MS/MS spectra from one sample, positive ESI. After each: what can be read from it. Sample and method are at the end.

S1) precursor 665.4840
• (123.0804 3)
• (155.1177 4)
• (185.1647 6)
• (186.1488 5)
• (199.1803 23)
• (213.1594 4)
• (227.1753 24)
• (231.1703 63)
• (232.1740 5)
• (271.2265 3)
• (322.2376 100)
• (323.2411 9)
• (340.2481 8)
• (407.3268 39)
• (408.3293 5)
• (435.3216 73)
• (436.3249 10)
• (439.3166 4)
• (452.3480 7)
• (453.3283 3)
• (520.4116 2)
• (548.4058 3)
Ranked ion formulas (unconfirmed): C34H70N2O8P+ (94% of fragment height). The first would be C34H69N2O8P as [M+H]+. Under C34H70N2O8P+: fragments: 452.3480 C23H51NO5P+, 435.3216 C23H48O5P+, 407.3268 C22H48O4P+, 340.2481 C19H34NO4+, 322.2376 C19H32NO3+, 231.1703 C11H23N2O3+, 227.1753 C12H23N2O2+, 213.1594 C11H21N2O2+, 199.1803 C11H23N2O+, 186.1488 C10H20NO2+, 185.1647 C10H21N2O+. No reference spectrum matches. Retention time: 457 s.

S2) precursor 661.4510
• (107.0852 5) <C8H11+>
• (111.0804 5) <C7H11O+>
• (113.0596 6) <C6H9O2+>
• (121.0647 21) <C8H9O+>
• (123.0804 8)
• (130.0861 5)
• (131.0702 15) <C6H11O3+>
• (133.0858 100) <C6H13O3+>
• (147.0804 18) <C10H11O+>
• (149.0959 10) <C10H13O+>
• (163.1118 4) <C11H15O+>
• (165.0910 18) <C10H13O2+>
• (177.1121 21) <C8H17O4+>
• (191.1063 5) <C12H15O2+>
• (193.1221 6) <C12H17O2+>
• (209.1174 7) <C12H17O3+>
• (247.2056 53) <C17H27O+>
• (273.2213 5) <C19H29O+>
• (289.2520 4) <C20H33O+>
• (291.2317 59) <C19H31O2+>
• (292.2348 6)
• (335.2581 5) <C21H35O3+>
[M+H]+ of C35H64O11; a weak lead is CCCCCCCCCc1ccc(OCCOCCOCCOCCOCCOCCOCCOCCOCCOCCO)cc1 or something close to it. Confidence 0.52. Retention time: 460 s.
Candidates for C35H64O11 [M+H]+, with the chance of each: 41% CCCCCCCCCc1ccc(OCCOCCOCCOCCOCCOCCOCCOCCOCCOCCO)cc1; 4% CCCCCCCCCc1ccccc1OCCOCCOCCOCCOCCOCCOCCOCCOCCOCCO; 55% none of these

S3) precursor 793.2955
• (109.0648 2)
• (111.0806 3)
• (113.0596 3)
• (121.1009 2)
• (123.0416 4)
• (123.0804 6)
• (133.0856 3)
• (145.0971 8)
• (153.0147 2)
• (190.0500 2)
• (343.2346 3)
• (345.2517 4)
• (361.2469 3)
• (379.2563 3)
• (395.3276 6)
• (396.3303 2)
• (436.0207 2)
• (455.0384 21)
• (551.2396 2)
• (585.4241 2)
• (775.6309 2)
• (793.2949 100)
Low-mass fragments fit 145.0971 C6H13N2O2+, 121.1009 C9H13+, 111.0806 C7H11O+. Formula: undetermined. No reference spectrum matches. Retention time: 462 s.

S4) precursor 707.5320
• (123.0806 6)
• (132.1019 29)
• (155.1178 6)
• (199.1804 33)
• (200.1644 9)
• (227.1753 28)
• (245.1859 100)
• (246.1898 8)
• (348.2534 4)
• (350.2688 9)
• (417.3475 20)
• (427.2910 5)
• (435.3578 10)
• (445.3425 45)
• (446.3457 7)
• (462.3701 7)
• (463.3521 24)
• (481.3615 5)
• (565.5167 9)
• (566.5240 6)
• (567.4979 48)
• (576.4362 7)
Ranked ion formulas (unconfirmed): C37H76N2O8P+ (97% of fragment height). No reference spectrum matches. Retention time: 469 s.

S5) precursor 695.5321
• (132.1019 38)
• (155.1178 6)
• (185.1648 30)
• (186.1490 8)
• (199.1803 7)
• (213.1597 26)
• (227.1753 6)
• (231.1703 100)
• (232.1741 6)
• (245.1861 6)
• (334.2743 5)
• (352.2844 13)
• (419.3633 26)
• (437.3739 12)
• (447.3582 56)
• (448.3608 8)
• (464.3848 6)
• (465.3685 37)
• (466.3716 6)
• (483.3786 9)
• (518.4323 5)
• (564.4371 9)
Ranked ion formulas (unconfirmed): C36H76N2O8P+ (97% of fragment height). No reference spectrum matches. Retention time: 470 s.

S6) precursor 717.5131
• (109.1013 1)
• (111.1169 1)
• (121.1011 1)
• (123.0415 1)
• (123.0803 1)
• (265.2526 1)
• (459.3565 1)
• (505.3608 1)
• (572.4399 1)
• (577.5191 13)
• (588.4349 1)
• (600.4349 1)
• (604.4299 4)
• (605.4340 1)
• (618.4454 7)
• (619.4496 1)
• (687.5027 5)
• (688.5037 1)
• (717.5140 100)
Mass differences fit CH2O to 687.5027. Low-mass fragments fit 109.1013 C8H13+. Formula: undetermined. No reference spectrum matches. Retention time: 471 s.

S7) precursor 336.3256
• (101.0597 13)
• (107.0856 18) <C8H11+>
• (109.1012 57) <C8H13+>
• (111.0805 14) <C7H11O+>
• (111.1170 14) <C8H15+>
• (115.0755 26)
• (119.0855 19) <C9H11+>
• (121.1012 36) <C9H13+>
• (123.0803 37)
• (123.1168 39) <C9H15+>
• (133.1013 24) <C10H13+>
• (135.1168 34) <C10H15+>
• (147.1169 25) <C11H15+>
• (149.1324 19) <C11H17+>
• (161.1324 27) <C12H17+>
• (175.1482 13) <C13H19+>
• (295.1152 100)
• (295.1509 14)
• (296.1191 16)
• (301.2890 44) <C22H37+ loss of H2O + NH3>
• (319.2996 76) <C22H39O+ loss of NH3>
• (336.3290 20) <C22H42NO+ (precursor)>
Ion formula C22H42NO+; adduct and structure open. Confidence 0.96. Retention time: 477 s.

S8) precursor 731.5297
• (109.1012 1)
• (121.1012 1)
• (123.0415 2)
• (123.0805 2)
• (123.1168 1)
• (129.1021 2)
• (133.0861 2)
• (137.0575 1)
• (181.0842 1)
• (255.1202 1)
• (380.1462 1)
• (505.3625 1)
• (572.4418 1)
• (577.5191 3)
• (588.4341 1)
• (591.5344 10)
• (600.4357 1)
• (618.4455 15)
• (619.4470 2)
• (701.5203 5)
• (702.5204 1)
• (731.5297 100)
Mass differences fit CH2O to 701.5203. Low-mass fragments fit 133.0861 C6H13O3+, 123.1168 C9H15+, 121.1012 C9H13+, 109.1012 C8H13+. Formula: undetermined. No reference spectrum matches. Retention time: 477 s.

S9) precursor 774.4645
• (100.0756 32) <C5H10NO+>
• (123.0415 3)
• (123.0803 3)
• (128.0706 27) <C6H10NO2+>
• (137.0573 2)
• (145.0972 56) <C6H13N2O2+>
• (171.0764 12) <C7H11N2O3+>
• (207.0761 4) <C10H11N2O3+>
• (208.0602 3)
• (251.2369 13) <C17H31O+>
• (334.1399 10) <C16H20N3O5+>
• (352.1498 13) <C16H22N3O6+>
• (362.1347 15) <C17H20N3O6+>
• (377.3159 2)
• (380.1452 100)
• (381.1482 9)
• (395.3269 42) <C23H43N2O3+>
• (396.3307 6)
• (405.1057 2)
• (406.1086 2)
• (630.3741 5)
• (774.4645 15) <C40H64N5O10+ (precursor)>
[M+H]+ of C40H63N5O10; a weak lead is Nocardimicin G, CCCCCCCCCCCCCC(OC(=O)C(CCCCN(O)C=O)NC(=O)C1COC(c2ccccc2O)=N1)C(C)C(=O)NC1CCCCN(O)C1=O or something close to it. Class: Peptidomimetics. Confidence 0.61. Retention time: 479 s.
Candidates for C40H63N5O10 [M+H]+, with the chance of each: 61% Nocardimicin G, CCCCCCCCCCCCCC(OC(=O)C(CCCCN(O)C=O)NC(=O)C1COC(c2ccccc2O)=N1)C(C)C(=O)NC1CCCCN(O)C1=O; 3% CCCCCCCCCCCCCC(OC(=O)C(CCCCN(O)C=O)NC(=O)C1COC(c2ccc(O)cc2)=N1)C(C)C(=O)NC1CCCCN(O)C1=O (in silico); 36% none of these

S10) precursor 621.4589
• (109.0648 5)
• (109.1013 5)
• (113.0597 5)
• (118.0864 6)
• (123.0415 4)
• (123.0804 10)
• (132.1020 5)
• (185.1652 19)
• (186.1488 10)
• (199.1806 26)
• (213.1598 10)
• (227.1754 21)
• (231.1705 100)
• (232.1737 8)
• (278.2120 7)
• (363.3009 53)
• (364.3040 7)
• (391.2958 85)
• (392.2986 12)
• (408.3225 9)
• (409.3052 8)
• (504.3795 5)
Low-mass fragments fit 132.1020 C6H14NO2+, 118.0864 C5H12NO2+. Ranked ion formulas (unconfirmed): C34H61N4O6+ (96% of fragment height). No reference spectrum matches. Retention time: 482 s.

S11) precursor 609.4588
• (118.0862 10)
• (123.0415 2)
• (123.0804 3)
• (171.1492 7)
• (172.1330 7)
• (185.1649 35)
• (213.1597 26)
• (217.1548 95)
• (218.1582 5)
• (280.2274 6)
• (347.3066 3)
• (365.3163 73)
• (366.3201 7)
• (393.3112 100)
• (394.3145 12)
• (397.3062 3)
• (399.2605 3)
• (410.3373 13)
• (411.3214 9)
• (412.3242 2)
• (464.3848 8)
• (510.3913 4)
Low-mass fragments fit 118.0862 C5H12NO2+. Ranked ion formulas (unconfirmed): C33H61N4O6+ (94% of fragment height). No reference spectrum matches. Retention time: 486 s.

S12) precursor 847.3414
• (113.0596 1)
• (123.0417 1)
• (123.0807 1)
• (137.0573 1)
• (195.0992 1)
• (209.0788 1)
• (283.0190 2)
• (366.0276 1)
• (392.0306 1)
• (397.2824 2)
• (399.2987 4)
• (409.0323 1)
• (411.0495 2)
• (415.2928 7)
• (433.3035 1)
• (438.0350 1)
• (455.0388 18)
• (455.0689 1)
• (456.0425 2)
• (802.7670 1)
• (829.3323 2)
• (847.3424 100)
Mass differences fit H2O to 829.3323. Formula: undetermined. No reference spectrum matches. Retention time: 491 s.

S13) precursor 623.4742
• (118.0862 3)
• (123.0415 2)
• (132.1019 9) <C6H14NO2+>
• (140.1434 2)
• (185.1648 33) <C10H21N2O+>
• (186.1487 9) <C10H20NO2+>
• (199.1804 14) <C11H23N2O+>
• (213.1597 18) <C11H21N2O2+>
• (227.1754 10) <C12H23N2O2+>
• (231.1703 90) <C11H23N2O3+>
• (232.1740 6)
• (280.2274 4) <C17H30NO2+>
• (299.2325 3)
• (347.3057 4)
• (365.3163 59) <C22H41N2O2+>
• (366.3196 7)
• (393.3112 100) <C23H41N2O3+>
• (394.3148 12)
• (410.3378 10) <C23H44N3O3+>
• (411.3215 13) <C23H43N2O4+>
• (413.2758 2)
• (464.3846 4)
Tentative composition C34H63N4O6+. Confidence 0.72. Retention time: 492 s.

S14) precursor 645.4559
• (109.1012 1) <C8H13+>
• (123.0415 2)
• (123.0803 1)
• (137.0573 1) <C6H10NaO2+>
• (181.0835 1) <C8H14NaO3+>
• (195.0994 1) <C9H16NaO3+>
• (255.1206 1)
• (387.2973 1)
• (433.3040 2)
• (486.3669 1)
• (500.3823 2)
• (502.3612 1)
• (514.3615 1) <C28H49N3NaO4+>
• (516.3777 1)
• (528.3762 1) <C29H51N3NaO4+>
• (532.3717 9)
• (533.3748 1)
• (546.3878 13)
• (547.3901 2)
• (615.4453 10) <C33H60N4NaO5+ loss of CH2O>
• (616.4477 2)
• (645.4562 100) <C34H62N4NaO6+ (precursor)>
Likely formula C34H62N4O6 ([M+Na]+, ion C34H62N4NaO6+). Confidence 0.84. Retention time: 492 s.

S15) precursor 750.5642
• (109.1012 4) <C8H13+>
• (111.1175 4) <C8H15+>
• (123.0422 2)
• (123.1168 4)
• (137.1331 2)
• (152.0068 2)
• (156.0430 3)
• (158.9648 2)
• (167.9805 3)
• (172.9806 2)
• (181.9953 5)
• (185.9912 2)
• (226.9518 6)
• (240.9674 6)
• (285.2799 2)
• (329.2695 2)
• (341.3051 10) <C21H41O3+>
• (595.5299 100) <C37H71O5+>
• (596.5331 24)
• (609.5455 8) <C38H73O5+>
• (610.5488 2)
• (693.4431 3)
Tentative composition C40H81NO9P+. Confidence 0.57. Retention time: 645 s.

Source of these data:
Species: Streptomyces sp.
Acquired on: Q Exactive
Preparation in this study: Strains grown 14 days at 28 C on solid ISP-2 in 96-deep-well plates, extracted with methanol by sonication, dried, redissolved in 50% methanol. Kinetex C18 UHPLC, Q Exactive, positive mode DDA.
Time: 14 days
Extract: methanol
Method: C18 reversed phase, positive mode DDA, Q Exactive
Material: culture extract
Medium: ISP-2 agar
Title: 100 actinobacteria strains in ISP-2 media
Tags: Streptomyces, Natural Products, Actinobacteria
